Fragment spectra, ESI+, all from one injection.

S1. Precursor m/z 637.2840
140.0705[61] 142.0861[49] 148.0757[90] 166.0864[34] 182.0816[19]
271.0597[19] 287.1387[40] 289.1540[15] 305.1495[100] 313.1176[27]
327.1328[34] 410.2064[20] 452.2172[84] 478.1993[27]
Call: C33H41N4O9+; most likely C33H40N4O9 as [M+H]+. No structure assigned. Class: Tetrapyrroles and derivatives. Observed at 3.7 min.
Assigned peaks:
  478.1993: C28H30O7+•
  452.2172: C25H30N3O5+
  410.2064: C23H28N3O4+
  327.1328: C18H19N2O4+
  313.1176: C17H17N2O4+
  305.1495: C16H21N2O4+
  289.1540: C16H21N2O3+
  287.1387: C16H19N2O3+
  271.0597: C15H11O5+
  182.0816: C9H12NO3+
  166.0864: C9H12NO2+
  148.0757: C9H10NO+
  142.0861: C7H12NO2+
  140.0705: C7H10NO2+

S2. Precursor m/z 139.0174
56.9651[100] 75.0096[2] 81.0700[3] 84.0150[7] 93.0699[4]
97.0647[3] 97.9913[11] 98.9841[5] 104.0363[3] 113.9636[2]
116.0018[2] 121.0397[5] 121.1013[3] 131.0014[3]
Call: Reads as calcium adduct ion (CaC4H7N2O+). Observed at 3.7 min.

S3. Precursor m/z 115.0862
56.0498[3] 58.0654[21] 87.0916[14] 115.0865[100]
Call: Tentatively 1,3-Dimethyl-2-imidazolidinone, CN1CCN(C)C1=O (C5H10N2O, [M+H]+). Observed at 3.7 min.
Structure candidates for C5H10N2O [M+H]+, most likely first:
  1,3-Dimethyl-2-imidazolidinone, CN1CCN(C)C1=O 68%
  1-methylpiperazin-2-one, CN1CCNCC1=O 7%
  not listed 25%
Assigned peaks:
  115.0865: C5H11N2O+ (precursor)
  87.0916: C4H11N2+ (CO lost)
  58.0654: C3H8N+ (C2H3NO lost)
  56.0498: C3H6N+ (C2H5NO lost)

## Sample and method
Organism or sample type: Equus quagga boehmi
Instrument: Q Exactive
Sample: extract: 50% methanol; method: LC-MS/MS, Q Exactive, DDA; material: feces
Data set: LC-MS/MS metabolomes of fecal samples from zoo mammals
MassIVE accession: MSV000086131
